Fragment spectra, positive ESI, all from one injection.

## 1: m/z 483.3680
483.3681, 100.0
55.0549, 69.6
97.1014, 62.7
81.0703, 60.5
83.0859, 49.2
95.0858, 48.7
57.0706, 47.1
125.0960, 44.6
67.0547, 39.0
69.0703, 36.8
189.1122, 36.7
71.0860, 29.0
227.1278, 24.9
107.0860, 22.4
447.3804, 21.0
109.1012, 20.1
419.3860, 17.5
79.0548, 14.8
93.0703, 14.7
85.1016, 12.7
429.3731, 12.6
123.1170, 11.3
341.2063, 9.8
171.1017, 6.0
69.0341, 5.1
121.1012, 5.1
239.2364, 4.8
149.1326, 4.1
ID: Candidate ion formulas, none certain: C28H51O6+ (score 0.86, explains 89%). The first would be C28H50O6 as [M+H]+. If C28H51O6+: fragments: 227.1278 C12H19O4+, 189.1122 C9H17O4+, 171.1017 C9H15O3+, 149.1326 C11H17+, 125.0960 C8H13O+, 123.1170 C9H15+, 121.1012 C9H13+, 109.1012 C8H13+, 107.0860 C8H11+, 97.1014 C7H13+, 95.0858 C7H11+, 93.0703 C7H9+, 85.1016 C6H13+, 83.0859 C6H11+, 81.0703 C6H9+, 79.0548 C6H7+, 71.0860 C5H11+, 69.0703 C5H9+, 69.0341 C4H5O+, 67.0547 C5H7+, 57.0706 C4H9+, 55.0549 C4H7+. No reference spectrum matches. It comes off at 8.5 min.

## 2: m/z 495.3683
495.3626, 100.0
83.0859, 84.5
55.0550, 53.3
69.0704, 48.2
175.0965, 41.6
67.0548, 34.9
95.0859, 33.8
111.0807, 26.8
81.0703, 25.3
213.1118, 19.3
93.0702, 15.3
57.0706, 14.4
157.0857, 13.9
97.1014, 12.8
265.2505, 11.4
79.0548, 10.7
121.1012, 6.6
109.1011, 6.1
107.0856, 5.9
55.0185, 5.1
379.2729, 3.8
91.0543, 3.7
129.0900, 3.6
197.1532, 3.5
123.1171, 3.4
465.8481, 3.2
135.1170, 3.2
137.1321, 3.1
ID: Low-mass fragments fit 121.1012 C9H13+, 111.0807 C7H11O+, 109.1011 C8H13+, 107.0856 C8H11+, 97.1014 C7H13+, 95.0859 C7H11+, 93.0702 C7H9+, 83.0859 C6H11+, 81.0703 C6H9+, 79.0548 C6H7+, 69.0704 C5H9+, 67.0548 C5H7+, 55.0185 C3H3O+. Formula: undetermined. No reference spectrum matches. It comes off at 8.5 min.

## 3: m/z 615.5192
95.0858, 100.0 C7H11+
81.0703, 98.2 C6H9+
69.0705, 92.4 C5H9+
299.2570, 79.8
83.0860, 78.2 C6H11+
55.0549, 65.3 C4H7+
57.0706, 61.8 C4H9+
67.0548, 58.2 C5H7+
281.2474, 58.0 C18H33O2+
97.1013, 53.4 C7H13+
71.0861, 51.6 C5H11+
597.5046, 47.6
263.2359, 45.4
245.2266, 42.7 C18H29+
109.1015, 38.4 C8H13+
93.0703, 30.7 C7H9+
107.0859, 29.0 C8H11+
119.0855, 28.6 C9H11+
111.1169, 25.2 C8H15+
133.1011, 24.4 C10H13+
123.1167, 24.2 C9H15+
105.0700, 20.3 C8H9+
91.0546, 20.1 C7H7+
135.1167, 20.0 C10H15+
121.1012, 19.5 C9H13+
165.1271, 18.7 C11H17O+
175.1481, 17.9 C13H19+
79.0547, 11.5 C6H7+
ID: Best ion formula, uncertain: C36H71O7+. (p = 0.53). It comes off at 8.6 min.
Candidates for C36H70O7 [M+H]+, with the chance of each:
  0.22 CCCCCCCCC(O)C(O)CCCCCCCC(=O)OC(CCCCCCCC(=O)O)C(O)CCCCCCCC
  0.78 none of these

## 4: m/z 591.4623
293.2105, 100.0
81.0703, 62.9 C6H9+
95.0858, 54.5 C7H11+
67.0548, 50.9 C5H7+
69.0703, 41.1 C5H9+
55.0549, 40.2 C4H7+
277.2155, 36.8
93.0701, 30.9 C7H9+
83.0861, 29.0 C6H11+
109.1013, 26.9 C8H13+
57.0707, 23.3 C4H9+
79.0547, 23.3 C6H7+
137.0963, 21.7 C9H13O+
105.0701, 21.1 C8H9+
119.0854, 19.4 C9H11+
91.0546, 18.9 C7H7+
71.0862, 18.9 C5H11+
275.2005, 18.3 C18H27O2+
295.2274, 18.3 C18H31O3+
97.1015, 17.8 C7H13+
133.1012, 17.2 C10H13+
135.1170, 11.5 C10H15+
293.1382, 10.4 C16H21O5+
151.1116, 10.0 C10H15O+
107.0855, 10.0 C8H11+
123.1169, 9.5 C9H15+
293.1792, 8.5
147.1163, 7.7 C11H15+
ID: Best ion formula, uncertain: C36H63O6+. (p = 0.80). It comes off at 8.4 min.

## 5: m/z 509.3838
509.3853, 100.0 C30H53O6+ precursor
55.0550, 52.1 C4H7+
97.1015, 45.5 C7H13+
125.0963, 39.2 C8H13O+
69.0705, 34.9 C5H9+
81.0703, 34.2 C6H9+
83.0859, 30.7 C6H11+
189.1119, 29.3 C9H17O4+
95.0859, 26.7 C7H11+
67.0549, 25.1 C5H7+
227.1274, 19.6 C12H19O4+
79.0549, 18.0 C6H7+
107.0857, 17.1 C8H11+
93.0703, 13.7 C7H9+
109.1013, 12.2 C8H13+
121.1014, 9.9 C9H13+
171.1016, 9.7 C9H15O3+
135.1166, 4.1 C10H15+
57.0706, 4.0 C4H9+
135.0807, 3.9 C9H11O+
265.2532, 3.2 C18H33O+
69.0342, 3.1 C4H5O+
71.0862, 2.5 C5H11+
123.1167, 2.3 C9H15+
205.7801, 2.2
105.0706, 2.2 C8H9+
55.0185, 2.1 C3H3O+
83.0500, 2.0
ID: Best ion formula, uncertain: C30H53O6+. (p = 0.59). It comes off at 8.6 min.

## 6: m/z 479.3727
479.3748, 100.0 C29H51O5+ precursor
81.0704, 19.6 C6H9+
55.0550, 16.4 C4H7+
69.0704, 14.5 C5H9+
95.0858, 14.3 C7H11+
67.0549, 12.3 C5H7+
79.0548, 11.6 C6H7+
109.1016, 11.1 C8H13+
83.0862, 10.7 C6H11+
97.1018, 6.3 C7H13+
93.0703, 6.3 C7H9+
57.0705, 5.6 C4H9+
277.2153, 4.8
105.0702, 4.7 C8H9+
461.3569, 4.5
91.0545, 3.6 C7H7+
295.2256, 3.6
123.1174, 3.6 C9H15+
167.1433, 3.5 C11H19O+
121.1014, 3.2 C9H13+
133.1014, 3.0 C10H13+
119.0860, 2.9 C9H11+
149.8786, 2.8
55.0185, 2.7 C3H3O+
158.9811, 2.5
53.0098, 2.4
ID: Best ion formula, uncertain: C29H51O5+. It comes off at 8.5 min.

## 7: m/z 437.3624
419.3504, 100.0
57.0705, 78.7 C4H9+
95.0858, 62.9 C7H11+
81.0703, 60.8 C6H9+
69.0705, 45.8 C5H9+
67.0547, 37.7 C5H7+
55.0549, 31.2 C4H7+
71.0861, 27.9 C5H11+
93.0702, 24.3 C7H9+
83.0859, 23.0 C6H11+
109.1013, 18.5 C8H13+
437.3610, 18.5 C27H49O4+ precursor
123.1169, 18.0 C9H15+
105.0704, 16.6 C8H9+
79.0548, 16.1 C6H7+
193.1588, 16.0 C13H21O+
121.1012, 15.7 C9H13+
279.2310, 15.3
97.1014, 15.0 C7H13+
107.0858, 14.7 C8H11+
133.1009, 9.6 C10H13+
119.0854, 8.9 C9H11+
401.3414, 8.5 C27H45O2+ (loss of 2 H2O)
123.0806, 8.4 C8H11O+
135.1167, 8.0 C10H15+
147.1166, 7.5 C11H15+
125.0959, 7.1 C8H13O+
91.0546, 7.1 C7H7+
ID: The ion is C27H49O4+. (p = 0.99). It comes off at 8.4 min.

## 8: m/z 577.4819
81.0704, 100.0 C6H9+
95.0858, 88.1 C7H11+
67.0548, 74.3 C5H7+
279.2312, 73.1
57.0706, 66.9 C4H9+
55.0550, 59.6 C4H7+
93.0702, 49.2 C7H9+
69.0706, 47.3 C5H9+
109.1014, 47.0 C8H13+
121.1011, 35.8 C9H13+
79.0549, 34.1 C6H7+
107.0858, 33.2 C8H11+
83.0860, 32.5 C6H11+
97.1015, 22.6 C7H13+
91.0547, 22.0 C7H7+
135.1168, 22.0 C10H15+
261.2203, 20.5
71.0859, 19.9 C5H11+
105.0702, 18.9 C8H9+
161.1328, 18.2 C12H17+
71.0457, 17.4
577.4879, 16.6 C36H65O5+ precursor
245.2259, 11.7 C18H29+
119.0858, 11.5 C9H11+
263.2365, 11.1 C18H31O+
133.1009, 9.2 C10H13+
127.1116, 9.2 C8H15O+
141.1266, 8.9
ID: Best ion formula, uncertain: C36H65O5+. This spectrum alone may not be enough to confirm it. (p = 0.69). It comes off at 8.5 min.

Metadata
Mass spectrometer: Q Exactive Plus
Extract: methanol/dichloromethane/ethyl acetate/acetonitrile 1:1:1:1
Setting: city: Ladera Ranch
Method: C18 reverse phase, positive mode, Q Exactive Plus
Material: backyard soil
State: CA
Dataset: Universtiy of Oklahoma USA soils 2019
Repository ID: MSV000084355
